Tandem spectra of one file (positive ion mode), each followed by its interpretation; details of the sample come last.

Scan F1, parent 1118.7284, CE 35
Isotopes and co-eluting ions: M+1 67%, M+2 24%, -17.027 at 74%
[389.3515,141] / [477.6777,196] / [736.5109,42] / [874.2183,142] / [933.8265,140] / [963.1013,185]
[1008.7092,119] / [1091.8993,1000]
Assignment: Ion formula probably C60H96N9O11+. Another ion of the same compound would help confirm this. Much of the strong signal is not assigned to this ion. Observed at 43.2 min.

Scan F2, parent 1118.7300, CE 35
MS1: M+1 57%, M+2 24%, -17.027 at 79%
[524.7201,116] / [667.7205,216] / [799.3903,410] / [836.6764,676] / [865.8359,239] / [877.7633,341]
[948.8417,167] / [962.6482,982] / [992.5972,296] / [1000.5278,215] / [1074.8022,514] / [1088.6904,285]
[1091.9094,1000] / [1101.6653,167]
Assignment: Ion formula probably C60H96N9O11+. Another ion of the same compound would help confirm this. Estimated probability 0.82. Observed at 43.2 min.

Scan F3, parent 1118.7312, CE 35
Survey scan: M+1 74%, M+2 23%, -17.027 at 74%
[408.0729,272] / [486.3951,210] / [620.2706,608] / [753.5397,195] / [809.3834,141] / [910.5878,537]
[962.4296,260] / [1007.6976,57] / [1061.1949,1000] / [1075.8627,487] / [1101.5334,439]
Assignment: Ion formula probably C60H96N9O11+. Another ion of the same compound would help confirm this. Much of the strong signal is not assigned to this ion. Observed at 43.2 min.

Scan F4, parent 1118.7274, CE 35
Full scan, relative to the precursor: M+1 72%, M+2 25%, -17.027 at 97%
[667.2097,842] C29H31N8O11+ / [682.3427,1000] / [812.3969,679] C38H54N9O11+ / [914.2679,347] / [1008.8870,479]
Assignment: Ion formula probably C60H96N9O11+. Another ion of the same compound would help confirm this. Estimated probability 0.65. Observed at 43.3 min.

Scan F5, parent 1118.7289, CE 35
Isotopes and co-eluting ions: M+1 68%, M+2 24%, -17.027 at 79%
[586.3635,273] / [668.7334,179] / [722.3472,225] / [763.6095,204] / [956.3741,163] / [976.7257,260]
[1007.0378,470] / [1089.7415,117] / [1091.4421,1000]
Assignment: Ion formula probably C60H96N9O11+. Another ion of the same compound would help confirm this. Much of the strong signal is not assigned to this ion. Observed at 43.3 min.

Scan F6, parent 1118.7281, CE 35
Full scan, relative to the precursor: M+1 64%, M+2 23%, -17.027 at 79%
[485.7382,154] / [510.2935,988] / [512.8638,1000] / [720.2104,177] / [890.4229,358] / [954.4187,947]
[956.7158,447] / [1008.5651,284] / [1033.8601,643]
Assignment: Ion formula probably C60H96N9O11+. Another ion of the same compound would help confirm this. Much of the strong signal is not assigned to this ion. Observed at 43.4 min.

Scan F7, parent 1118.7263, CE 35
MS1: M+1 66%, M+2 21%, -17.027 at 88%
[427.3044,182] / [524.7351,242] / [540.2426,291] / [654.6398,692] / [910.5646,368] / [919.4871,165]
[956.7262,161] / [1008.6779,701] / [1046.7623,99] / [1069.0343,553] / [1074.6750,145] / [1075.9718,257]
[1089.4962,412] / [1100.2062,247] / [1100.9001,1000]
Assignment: Ion formula probably C60H96N9O11+. Another ion of the same compound would help confirm this. Much of the strong signal is not assigned to this ion. Observed at 43.4 min.

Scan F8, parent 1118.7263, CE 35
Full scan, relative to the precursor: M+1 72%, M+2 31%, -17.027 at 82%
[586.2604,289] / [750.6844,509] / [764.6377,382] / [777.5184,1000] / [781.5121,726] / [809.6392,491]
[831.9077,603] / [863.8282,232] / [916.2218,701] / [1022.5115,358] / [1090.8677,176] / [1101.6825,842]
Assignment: Ion formula probably C60H96N9O11+. Another ion of the same compound would help confirm this. Observed at 43.4 min.

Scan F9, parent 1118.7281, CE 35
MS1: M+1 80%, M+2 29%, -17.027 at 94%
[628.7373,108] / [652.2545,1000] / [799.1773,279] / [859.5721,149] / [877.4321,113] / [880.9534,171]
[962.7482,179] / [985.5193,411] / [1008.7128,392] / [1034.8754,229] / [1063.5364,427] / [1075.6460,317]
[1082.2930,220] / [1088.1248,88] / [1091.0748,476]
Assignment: Ion formula probably C60H96N9O11+. Another ion of the same compound would help confirm this. Much of the strong signal is not assigned to this ion. Observed at 43.5 min.

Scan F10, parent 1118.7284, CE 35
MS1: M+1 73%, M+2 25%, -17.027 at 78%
[491.3743,245] / [500.2396,169] / [763.5997,236] / [781.4971,496] / [828.4727,136] / [860.7604,355]
[956.4976,370] / [963.0397,206] / [980.8280,250] / [994.6741,1000] / [1006.4598,304] / [1091.7026,126] C59H95N8O11+ loss of HCN
Assignment: Ion formula probably C60H96N9O11+. Another ion of the same compound would help confirm this. Estimated probability 0.76. Observed at 43.5 min.

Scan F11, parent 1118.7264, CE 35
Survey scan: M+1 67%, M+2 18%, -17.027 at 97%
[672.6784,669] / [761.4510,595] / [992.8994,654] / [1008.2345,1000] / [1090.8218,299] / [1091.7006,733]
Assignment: Ion formula probably C60H96N9O11+. Another ion of the same compound would help confirm this. Estimated probability 0.83. Observed at 43.5 min.

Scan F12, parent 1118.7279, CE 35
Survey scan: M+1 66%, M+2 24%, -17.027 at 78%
[422.8668,928] / [667.5256,747] / [763.6183,985] / [779.6702,619] / [795.6182,312] / [869.5327,406]
[876.1851,257] / [908.5544,387] / [918.5077,1000] C47H68N9O10+ / [948.7261,918] / [957.6273,256] / [1029.8466,561]
[1075.8623,872] / [1091.5767,449] / [1101.6487,537]
Assignment: Ion formula probably C60H96N9O11+. Another ion of the same compound would help confirm this. Estimated probability 0.74. Observed at 43.6 min.

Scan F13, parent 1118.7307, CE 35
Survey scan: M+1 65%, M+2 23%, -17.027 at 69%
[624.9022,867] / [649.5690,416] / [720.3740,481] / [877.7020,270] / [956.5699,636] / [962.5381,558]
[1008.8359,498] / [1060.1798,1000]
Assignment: Ion formula probably C60H96N9O11+. Another ion of the same compound would help confirm this. Much of the strong signal is not assigned to this ion. Observed at 43.6 min.

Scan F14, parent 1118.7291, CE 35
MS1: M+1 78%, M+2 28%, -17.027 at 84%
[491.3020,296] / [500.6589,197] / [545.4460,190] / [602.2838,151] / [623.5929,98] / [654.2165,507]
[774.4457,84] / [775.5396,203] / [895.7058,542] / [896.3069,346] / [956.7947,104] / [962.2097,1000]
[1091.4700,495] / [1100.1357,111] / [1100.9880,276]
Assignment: Ion formula probably C60H96N9O11+. Another ion of the same compound would help confirm this. Much of the strong signal is not assigned to this ion. Observed at 43.6 min.

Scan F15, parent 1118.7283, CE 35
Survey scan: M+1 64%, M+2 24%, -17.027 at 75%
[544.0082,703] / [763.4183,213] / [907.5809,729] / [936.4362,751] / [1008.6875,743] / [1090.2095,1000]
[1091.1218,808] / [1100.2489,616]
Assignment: Ion formula probably C60H96N9O11+. Another ion of the same compound would help confirm this. Much of the strong signal is not assigned to this ion. Observed at 43.7 min.

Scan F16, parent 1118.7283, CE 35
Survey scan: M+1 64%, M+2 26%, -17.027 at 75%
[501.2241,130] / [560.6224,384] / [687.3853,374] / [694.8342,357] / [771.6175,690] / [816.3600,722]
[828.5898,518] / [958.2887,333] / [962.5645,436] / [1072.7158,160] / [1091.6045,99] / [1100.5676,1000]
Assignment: Ion formula probably C60H96N9O11+. Another ion of the same compound would help confirm this. Much of the strong signal is not assigned to this ion. Observed at 43.7 min.

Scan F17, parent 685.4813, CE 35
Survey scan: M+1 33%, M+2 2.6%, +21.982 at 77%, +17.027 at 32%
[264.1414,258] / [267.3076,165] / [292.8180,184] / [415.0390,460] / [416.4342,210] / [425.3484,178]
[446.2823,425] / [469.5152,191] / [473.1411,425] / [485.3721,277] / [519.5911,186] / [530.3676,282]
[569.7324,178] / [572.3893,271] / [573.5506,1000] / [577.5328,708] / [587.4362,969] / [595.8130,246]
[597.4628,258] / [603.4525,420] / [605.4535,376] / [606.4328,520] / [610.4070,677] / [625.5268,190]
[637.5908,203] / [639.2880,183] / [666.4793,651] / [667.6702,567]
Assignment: Ion formula probably C38H70O8P+. This scan alone may not settle the call. Much of the strong signal is not assigned to this ion. Observed at 44.1 min.

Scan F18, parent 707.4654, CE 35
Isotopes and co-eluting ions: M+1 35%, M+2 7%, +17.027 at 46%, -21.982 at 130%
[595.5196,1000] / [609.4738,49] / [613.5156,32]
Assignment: Ion formula probably C38H69NaO8P+. Another ion of the same compound would help confirm this. Much of the strong signal is not assigned to this ion. Observed at 44.2 min.

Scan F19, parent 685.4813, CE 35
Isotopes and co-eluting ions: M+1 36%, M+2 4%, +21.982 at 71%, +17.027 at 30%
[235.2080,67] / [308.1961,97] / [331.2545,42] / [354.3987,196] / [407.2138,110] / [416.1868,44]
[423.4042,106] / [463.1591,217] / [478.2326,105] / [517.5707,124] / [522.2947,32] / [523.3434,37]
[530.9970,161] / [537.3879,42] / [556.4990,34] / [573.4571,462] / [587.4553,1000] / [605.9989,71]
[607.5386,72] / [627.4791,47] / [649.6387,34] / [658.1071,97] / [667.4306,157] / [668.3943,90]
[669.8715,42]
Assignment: Ion formula probably C38H70O8P+. This scan alone may not settle the call. Much of the strong signal is not assigned to this ion. Observed at 44.2 min.

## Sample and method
Source given for the study: Brassica oleracea var. capitata
Instrument: LTQ-FT (Thermo Fisher Scientific)
This injection: tissue: leaf; cultivar: Satsukiou; organism: Brassica oleracea var. capitata
Data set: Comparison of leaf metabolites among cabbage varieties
